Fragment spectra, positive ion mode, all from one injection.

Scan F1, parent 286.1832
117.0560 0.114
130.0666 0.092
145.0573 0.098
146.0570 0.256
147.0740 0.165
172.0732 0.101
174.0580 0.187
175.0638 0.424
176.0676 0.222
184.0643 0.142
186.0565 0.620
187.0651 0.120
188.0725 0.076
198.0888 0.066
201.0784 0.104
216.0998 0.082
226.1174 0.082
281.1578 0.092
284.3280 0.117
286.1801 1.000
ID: Ion formula probably C18H24NO2+. This scan alone may not settle the call. Eluted at 8.5 min.

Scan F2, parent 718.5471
83.0877 0.096
100.1191 0.042
110.1077 0.042
111.0864 0.060
113.1176 0.042
121.1038 0.052
123.1253 0.056
149.1390 0.048
173.1367 0.048
239.2284 0.042
247.2343 0.075
248.2376 0.048 [C17H30N+]
265.2635 0.108
280.2501 0.046
282.2768 0.129 [C18H36NO+]
303.2618 0.050
308.2943 0.090 [C20H38NO+]
309.3079 0.054
313.2707 0.117 [C19H37O3+]
339.2938 0.052
444.3079 0.031
575.5118 0.042
577.5175 1.000 [C37H69O4+]
578.5189 0.262
579.5357 0.152 [C37H71O4+]
580.5438 0.048
ID: Ion formula probably C39H77NO8P+. This scan alone may not settle the call. Eluted at 8.6 min.

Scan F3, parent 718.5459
69.0711 0.062 [C5H9+]
83.0899 0.064
95.0805 0.099
107.0852 0.051 [C8H11+]
109.1031 0.030
113.0968 0.046 [C7H13O+]
121.1033 0.035
123.1272 0.044
135.1192 0.057
151.1533 0.039
239.2375 0.138 [C16H31O+]
257.2447 0.054 [C16H33O2+]
265.2615 0.133
266.2678 0.042
282.1942 0.046
282.2830 0.078
308.2904 0.059
313.2677 0.096
314.2651 0.024
321.2806 0.035
339.2855 0.039
340.2910 0.051
564.3455 0.037
576.5243 0.042
577.5142 1.000
577.9025 0.040
578.5154 0.369
579.5190 0.164
581.5244 0.039
ID: Ion formula probably C39H77NO8P+. This scan alone may not settle the call. Eluted at 8.7 min.

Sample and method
Source: Pseudomonas aeruginosa
Instrument: microTOF LC
Sample: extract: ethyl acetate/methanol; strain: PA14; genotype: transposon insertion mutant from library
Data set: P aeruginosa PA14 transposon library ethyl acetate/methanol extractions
